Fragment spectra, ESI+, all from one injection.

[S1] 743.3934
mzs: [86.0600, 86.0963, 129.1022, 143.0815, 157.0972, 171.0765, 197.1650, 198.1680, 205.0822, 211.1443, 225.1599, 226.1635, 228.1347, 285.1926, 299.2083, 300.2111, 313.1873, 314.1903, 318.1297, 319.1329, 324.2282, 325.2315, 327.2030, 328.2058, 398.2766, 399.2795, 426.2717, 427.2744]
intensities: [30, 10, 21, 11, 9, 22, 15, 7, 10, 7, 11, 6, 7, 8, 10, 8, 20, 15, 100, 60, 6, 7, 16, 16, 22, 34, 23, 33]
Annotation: Ion formula probably C32H55N8O12+. RT 209 s.
Annotated peaks: 399.2795: C28H35N2+; 328.2058: C24H26N+; 325.2315: C10H29N8O4+; 324.2282: C17H30N3O3+; 318.1297: C12H20N3O7+; 314.1903: C23H24N+; 299.2083: C14H27N4O3+; 285.1926: C13H25N4O3+; 228.1347: C10H18N3O3+; 225.1599: C12H21N2O2+; 211.1443: C11H19N2O2+; 205.0822: C7H13N2O5+; 197.1650: C11H21N2O+; 171.0765: C7H11N2O3+; 157.0972: C7H13N2O2+; 143.0815: C6H11N2O2+; 129.1022: C6H13N2O+; 86.0963: C5H12N+; 86.0600: C4H8NO+

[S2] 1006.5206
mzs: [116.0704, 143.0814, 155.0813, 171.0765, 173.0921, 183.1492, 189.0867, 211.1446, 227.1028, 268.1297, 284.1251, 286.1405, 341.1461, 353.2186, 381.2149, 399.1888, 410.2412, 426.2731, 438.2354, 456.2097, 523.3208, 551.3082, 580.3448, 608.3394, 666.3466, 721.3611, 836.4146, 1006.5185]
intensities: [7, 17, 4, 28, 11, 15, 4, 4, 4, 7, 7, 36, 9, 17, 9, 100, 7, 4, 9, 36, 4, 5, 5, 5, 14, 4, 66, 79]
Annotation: Low-mass fragments fit 173.0921 C7H13N2O3+, 171.0765 C7H11N2O3+, 143.0814 C6H11N2O2+, 116.0704 C5H10NO2+. RT 208 s.

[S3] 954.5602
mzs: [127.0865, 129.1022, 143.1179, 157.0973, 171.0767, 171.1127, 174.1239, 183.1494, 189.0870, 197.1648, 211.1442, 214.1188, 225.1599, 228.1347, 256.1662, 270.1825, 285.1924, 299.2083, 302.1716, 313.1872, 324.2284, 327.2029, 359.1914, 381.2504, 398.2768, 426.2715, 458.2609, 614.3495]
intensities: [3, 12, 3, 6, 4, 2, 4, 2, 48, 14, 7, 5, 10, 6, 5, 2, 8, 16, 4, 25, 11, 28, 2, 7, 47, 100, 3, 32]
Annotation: Low-mass fragments fit 157.0973 C7H13N2O2+, 129.1022 C6H13N2O+. RT 209 s.

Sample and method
Organism or sample type: Burkholderia
MS platform: Orbitrap ID-X
Method: Orbitrap ID-X LC-MS/MS
Extract: XAD resin
Medium: 2S4G
Study: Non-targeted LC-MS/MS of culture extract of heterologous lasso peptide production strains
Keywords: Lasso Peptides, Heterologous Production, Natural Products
